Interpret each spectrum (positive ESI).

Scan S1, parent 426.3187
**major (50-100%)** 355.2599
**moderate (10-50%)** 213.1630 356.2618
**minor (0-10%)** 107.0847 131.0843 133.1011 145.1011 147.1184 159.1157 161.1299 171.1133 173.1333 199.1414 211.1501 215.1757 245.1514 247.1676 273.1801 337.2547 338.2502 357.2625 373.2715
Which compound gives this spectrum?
Likely cholic acid, CC(CCC(=O)O)C1CCC2C3C(O)CC4CC(O)CCC4(C)C3CC(O)C12C or a close isomer (C24H40O5, [M+NH4]+). Likely class: Steroids and steroid derivatives. This scan alone may not settle the call. RT 5.2 min.
Possible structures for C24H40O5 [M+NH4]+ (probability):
cholic acid, CC(CCC(=O)O)C1CCC2C3C(O)CC4CC(O)CCC4(C)C3CC(O)C12C: 0.25
1beta,3alpha,7alpha-Trihydroxy-5beta-cholan-24-oic Acid, CC(CCC(=O)O)C1CCC2C3C(O)CC4CC(O)CC(O)C4(C)C3CCC12C: 0.08
avicholic acid, CC(CCC(=O)O)C1C(O)CC2C3C(O)CC4CC(O)CCC4(C)C3CCC21C: 0.05
CC(CCC(=O)O)C1CC(O)C2C3CCC4CC(O)CCC4(C)C3C(O)CC12C: 0.03
none of these: 0.59
Peaks:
107.0847: C8H11+
131.0843: C10H11+
133.1011: C10H13+
145.1011: C11H13+
159.1157: C12H15+
213.1630: C16H21+
355.2599: C24H35O2+ (loss of H9NO3)
373.2715: C24H37O3+ (loss of 2 H2O + NH3)

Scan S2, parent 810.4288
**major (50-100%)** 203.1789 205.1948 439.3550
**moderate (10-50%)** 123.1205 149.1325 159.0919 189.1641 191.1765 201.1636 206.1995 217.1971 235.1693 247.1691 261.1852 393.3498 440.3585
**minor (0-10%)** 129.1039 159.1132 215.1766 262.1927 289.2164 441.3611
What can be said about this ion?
Best ion formula, uncertain: C41H64NO15+. RT 6.2 min.
Possible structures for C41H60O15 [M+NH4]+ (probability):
Betavulgaroside II, CC1(C)CCC2(C(=O)O)CCC3(C)C(=CCC4C5(C)CCC(OC6OC(C(=O)O)C7OC(O)(C(=O)O)C(OCC(=O)O)OC7C6O)C(C)(C)C5CCC43C)C2C1: 0.19
CC1(C)CCC2(C(=O)OC3OC(C(=O)O)C(O)C(O)C3O)CCC3(C)C(=CCC4C5(C)CCC(OC6OC(C(=O)O)C(=O)OC6O)C(C)(C)C5CCC43C)C2C1 (in silico): 0.03
none of these: 0.78
Peaks:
149.1325: C11H17+
189.1641: C14H21+
201.1636: C15H21+
203.1789: C15H23+
205.1948: C15H25+
235.1693: C15H23O2+
247.1691: C16H23O2+
261.1852: C17H25O2+
289.2164: C19H29O2+
393.3498: C29H45+
439.3550: C30H47O2+

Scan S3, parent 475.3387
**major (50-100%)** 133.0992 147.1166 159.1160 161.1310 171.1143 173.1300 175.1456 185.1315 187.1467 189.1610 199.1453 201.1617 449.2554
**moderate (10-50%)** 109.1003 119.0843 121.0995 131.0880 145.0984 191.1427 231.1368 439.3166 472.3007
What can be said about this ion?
Best ion formula, uncertain: C29H47O5+. Another ion of the same compound would help confirm this. Much of the strong signal is not assigned to this ion. RT 5.4 min.

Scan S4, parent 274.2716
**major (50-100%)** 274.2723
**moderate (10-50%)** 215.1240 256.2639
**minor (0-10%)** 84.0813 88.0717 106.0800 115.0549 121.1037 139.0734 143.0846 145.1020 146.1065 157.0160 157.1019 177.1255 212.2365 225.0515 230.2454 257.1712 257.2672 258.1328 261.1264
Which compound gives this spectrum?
Composition C16H36NO2+; not identified further. This scan alone may not settle the call. RT 5.2 min.

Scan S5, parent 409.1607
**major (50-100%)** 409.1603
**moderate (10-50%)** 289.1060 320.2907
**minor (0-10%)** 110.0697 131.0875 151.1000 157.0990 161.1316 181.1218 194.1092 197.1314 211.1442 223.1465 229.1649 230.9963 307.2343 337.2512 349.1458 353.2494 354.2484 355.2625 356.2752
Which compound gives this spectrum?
Best ion formula, uncertain: C22H26NaO6+. This scan alone may not settle the call. RT 5.5 min.

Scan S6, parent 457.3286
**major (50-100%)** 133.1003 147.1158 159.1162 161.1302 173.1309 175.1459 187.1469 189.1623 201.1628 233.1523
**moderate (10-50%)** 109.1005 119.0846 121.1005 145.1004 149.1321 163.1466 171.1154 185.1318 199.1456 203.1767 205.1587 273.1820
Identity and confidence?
C29H45O4+; most likely C29H44O4 as [M+H]+. No structure assigned. RT 5.4 min.
Possible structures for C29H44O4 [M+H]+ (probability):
30-Norhederagenin, C=C1CCC2(C(=O)O)CCC3(C)C(=CCC4C5(C)CCC(O)C(C)(CO)C5CCC43C)C2C1: 0.17
none of these: 0.83
Peaks:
109.1005: C8H13+
119.0846: C9H11+
121.1005: C9H13+
133.1003: C10H13+
145.1004: C11H13+
147.1158: C11H15+
149.1321: C11H17+
159.1162: C12H15+
171.1154: C13H15+
173.1309: C13H17+
185.1318: C14H17+
187.1469: C14H19+
189.1623: C14H21+
201.1628: C15H21+
205.1587: C14H21O+
233.1523: C15H21O2+

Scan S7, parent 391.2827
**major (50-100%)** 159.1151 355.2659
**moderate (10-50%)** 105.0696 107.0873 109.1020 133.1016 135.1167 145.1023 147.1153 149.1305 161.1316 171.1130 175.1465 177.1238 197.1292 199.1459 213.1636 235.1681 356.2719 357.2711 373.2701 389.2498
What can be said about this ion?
Composition C24H39O4+; not identified further. This scan alone may not settle the call. RT 5.5 min.

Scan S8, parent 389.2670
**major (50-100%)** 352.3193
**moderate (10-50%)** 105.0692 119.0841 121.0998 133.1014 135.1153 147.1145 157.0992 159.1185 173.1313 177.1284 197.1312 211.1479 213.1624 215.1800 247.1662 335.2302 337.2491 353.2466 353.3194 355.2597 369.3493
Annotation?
Composition C24H37O4+; not identified further. This scan alone may not settle the call. Much of the strong signal is not assigned to this ion. RT 5.4 min.

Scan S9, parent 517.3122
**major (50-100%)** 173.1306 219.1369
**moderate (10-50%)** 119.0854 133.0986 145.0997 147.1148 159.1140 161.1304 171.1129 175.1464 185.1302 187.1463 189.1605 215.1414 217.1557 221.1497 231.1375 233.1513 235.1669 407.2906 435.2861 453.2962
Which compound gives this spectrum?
Composition C30H45O7+; not identified further. This scan alone may not settle the call. Much of the strong signal is not assigned to this ion. RT 5.1 min.

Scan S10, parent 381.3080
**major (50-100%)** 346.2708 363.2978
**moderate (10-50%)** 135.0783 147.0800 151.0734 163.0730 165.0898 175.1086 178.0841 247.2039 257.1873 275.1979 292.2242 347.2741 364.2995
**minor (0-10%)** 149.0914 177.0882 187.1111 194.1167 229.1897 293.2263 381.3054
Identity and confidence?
Best ion formula, uncertain: C22H41N2O3+. This scan alone may not settle the call. RT 5.1 min.

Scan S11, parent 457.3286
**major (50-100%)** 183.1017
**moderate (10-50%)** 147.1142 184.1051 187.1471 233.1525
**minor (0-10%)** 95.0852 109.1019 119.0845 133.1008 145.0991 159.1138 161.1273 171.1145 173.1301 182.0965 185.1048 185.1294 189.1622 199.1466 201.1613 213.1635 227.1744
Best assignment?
Composition C29H45O4+; not identified further. This scan alone may not settle the call. RT 5.3 min.
Peaks:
119.0845: C9H11+
133.1008: C10H13+
183.1017: C10H15O3+
187.1471: C14H19+
189.1622: C14H21+
199.1466: C15H19+
213.1635: C16H21+
233.1525: C15H21O2+

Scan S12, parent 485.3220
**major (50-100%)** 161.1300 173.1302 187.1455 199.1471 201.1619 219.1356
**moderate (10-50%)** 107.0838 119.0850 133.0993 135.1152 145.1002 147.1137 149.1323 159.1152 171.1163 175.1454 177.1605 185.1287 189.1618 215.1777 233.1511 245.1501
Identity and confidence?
Best ion formula, uncertain: C30H45O5+. This scan alone may not settle the call. Much of the strong signal is not assigned to this ion. RT 5.0 min.

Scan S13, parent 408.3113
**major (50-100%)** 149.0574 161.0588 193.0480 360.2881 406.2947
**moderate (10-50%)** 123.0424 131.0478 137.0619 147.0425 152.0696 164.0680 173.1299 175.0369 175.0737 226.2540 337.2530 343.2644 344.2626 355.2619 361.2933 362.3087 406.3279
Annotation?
Best ion formula, uncertain: C24H42NO4+. RT 6.0 min.

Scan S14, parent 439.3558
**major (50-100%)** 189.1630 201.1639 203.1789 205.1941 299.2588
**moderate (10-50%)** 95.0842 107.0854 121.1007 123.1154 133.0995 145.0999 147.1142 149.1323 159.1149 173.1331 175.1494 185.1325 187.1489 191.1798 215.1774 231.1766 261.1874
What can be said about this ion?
Composition C30H47O2+; not identified further. Likely class: Prenol lipids. RT 6.1 min.
Peaks:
107.0854: C8H11+
121.1007: C9H13+
145.0999: C11H13+
149.1323: C11H17+
185.1325: C14H17+
189.1630: C14H21+
191.1798: C14H23+
201.1639: C15H21+
203.1789: C15H23+
205.1941: C15H25+

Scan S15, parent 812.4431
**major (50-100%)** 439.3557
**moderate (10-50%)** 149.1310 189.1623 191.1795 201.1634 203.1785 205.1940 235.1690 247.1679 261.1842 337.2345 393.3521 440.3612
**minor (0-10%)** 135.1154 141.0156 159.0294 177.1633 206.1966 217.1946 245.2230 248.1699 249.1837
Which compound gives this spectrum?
[M+NH4]+ of C41H62O15; a weak lead is Betavulgaroside IV, CC1(C)CCC2(C(=O)O)CCC3(C)C(=CCC4C5(C)CCC(OC6OC(C(=O)O)C(O)C(OC(OCC(=O)O)C(O)C(=O)O)C6O)C(C)(C)C5CCC43C)C2C1 or something close to it. Likely class: Prenol lipids. RT 6.1 min.
Possible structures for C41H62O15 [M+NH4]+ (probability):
Betavulgaroside IV, CC1(C)CCC2(C(=O)O)CCC3(C)C(=CCC4C5(C)CCC(OC6OC(C(=O)O)C(O)C(OC(OCC(=O)O)C(O)C(=O)O)C6O)C(C)(C)C5CCC43C)C2C1: 0.43
CC1C(OC2OC(C(=O)O)C(O)C(O)C2OC2OC(C(=O)O)C(O)C(O)C2O)CCC2(C)C1CCC1(C)C2CC=C2C3CC(C)(C(=O)O)CCC3(C)CCC21C: 0.07
none of these: 0.50
Peaks:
177.1633: C13H21+
189.1623: C14H21+
191.1795: C14H23+
201.1634: C15H21+
203.1785: C15H23+
205.1940: C15H25+
217.1946: C16H25+
235.1690: C15H23O2+
247.1679: C16H23O2+
249.1837: C16H25O2+
261.1842: C17H25O2+
337.2345: C20H33O4+
393.3521: C29H45+
439.3557: C30H47O2+

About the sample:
Source: Mus musculus
Instrument: impact
Study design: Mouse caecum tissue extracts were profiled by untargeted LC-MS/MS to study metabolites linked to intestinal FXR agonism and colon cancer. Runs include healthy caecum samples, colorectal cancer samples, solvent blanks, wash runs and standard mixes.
Material: caecum tissue
Method: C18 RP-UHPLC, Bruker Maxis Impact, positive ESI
Extract: methanol-water (1:1)
Health: healthy
Dataset: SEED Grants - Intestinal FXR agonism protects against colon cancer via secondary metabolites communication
